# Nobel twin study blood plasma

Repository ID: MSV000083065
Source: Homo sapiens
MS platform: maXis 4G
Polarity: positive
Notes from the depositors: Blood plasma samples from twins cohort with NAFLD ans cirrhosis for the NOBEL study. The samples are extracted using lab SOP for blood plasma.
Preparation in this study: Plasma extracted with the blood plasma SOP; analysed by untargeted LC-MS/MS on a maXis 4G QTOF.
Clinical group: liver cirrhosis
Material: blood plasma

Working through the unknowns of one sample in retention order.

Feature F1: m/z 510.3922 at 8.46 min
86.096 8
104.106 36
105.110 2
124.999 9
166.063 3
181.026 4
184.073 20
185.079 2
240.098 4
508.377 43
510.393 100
Ion formula C26H57NO6P+; adduct and structure open. Likely class: Glycerophospholipids.

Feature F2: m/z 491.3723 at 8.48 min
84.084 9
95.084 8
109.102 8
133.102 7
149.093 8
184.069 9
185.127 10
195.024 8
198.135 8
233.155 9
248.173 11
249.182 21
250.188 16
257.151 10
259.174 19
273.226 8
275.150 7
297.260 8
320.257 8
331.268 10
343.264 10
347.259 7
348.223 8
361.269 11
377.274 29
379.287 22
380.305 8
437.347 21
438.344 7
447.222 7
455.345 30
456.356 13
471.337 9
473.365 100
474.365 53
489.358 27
Ion formula probably C30H51O5+.

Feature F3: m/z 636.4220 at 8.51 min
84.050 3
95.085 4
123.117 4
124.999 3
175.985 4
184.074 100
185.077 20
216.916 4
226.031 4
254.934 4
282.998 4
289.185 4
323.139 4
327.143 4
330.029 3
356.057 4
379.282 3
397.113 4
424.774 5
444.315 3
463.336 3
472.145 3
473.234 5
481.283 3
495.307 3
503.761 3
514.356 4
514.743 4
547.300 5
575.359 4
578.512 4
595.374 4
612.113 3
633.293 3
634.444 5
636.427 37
Ion formula probably C32H63NO9P+. A better scan would help confirm this.

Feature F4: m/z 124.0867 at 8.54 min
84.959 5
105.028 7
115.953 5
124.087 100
Ion formula probably C6H10N3+. A better scan would help confirm this.

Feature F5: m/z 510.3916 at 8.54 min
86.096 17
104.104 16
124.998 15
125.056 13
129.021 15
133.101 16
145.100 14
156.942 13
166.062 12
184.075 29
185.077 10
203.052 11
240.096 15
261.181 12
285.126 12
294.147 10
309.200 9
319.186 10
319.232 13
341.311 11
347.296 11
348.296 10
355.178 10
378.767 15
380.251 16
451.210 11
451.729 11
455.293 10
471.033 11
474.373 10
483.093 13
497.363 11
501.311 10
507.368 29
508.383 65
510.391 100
C26H57NO6P+; most likely C26H56NO6P as [M+H]+. No structure assigned.

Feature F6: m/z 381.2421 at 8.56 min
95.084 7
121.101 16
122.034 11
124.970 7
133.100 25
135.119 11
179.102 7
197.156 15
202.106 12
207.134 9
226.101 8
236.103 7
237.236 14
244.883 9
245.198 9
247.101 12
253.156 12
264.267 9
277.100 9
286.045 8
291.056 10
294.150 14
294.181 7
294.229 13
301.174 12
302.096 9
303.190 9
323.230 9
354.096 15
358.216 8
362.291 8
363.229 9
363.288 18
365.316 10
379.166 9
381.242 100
Ion formula probably C25H33O3+. Much of the strong signal is not assigned to this ion.

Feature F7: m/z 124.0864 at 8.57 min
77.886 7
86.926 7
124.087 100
Ion formula probably C6H10N3+. A better scan would help confirm this.

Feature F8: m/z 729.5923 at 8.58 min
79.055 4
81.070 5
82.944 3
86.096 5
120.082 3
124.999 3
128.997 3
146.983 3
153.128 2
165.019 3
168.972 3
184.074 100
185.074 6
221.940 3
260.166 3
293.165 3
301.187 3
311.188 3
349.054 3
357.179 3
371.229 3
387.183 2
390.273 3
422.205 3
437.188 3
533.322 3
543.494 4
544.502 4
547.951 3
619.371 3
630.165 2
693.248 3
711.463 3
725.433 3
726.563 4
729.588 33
Lipid SM 36:2;O2 (C41H81N2O6P, [M+H]+); chains and positions are not fixed. A better scan would help confirm this.
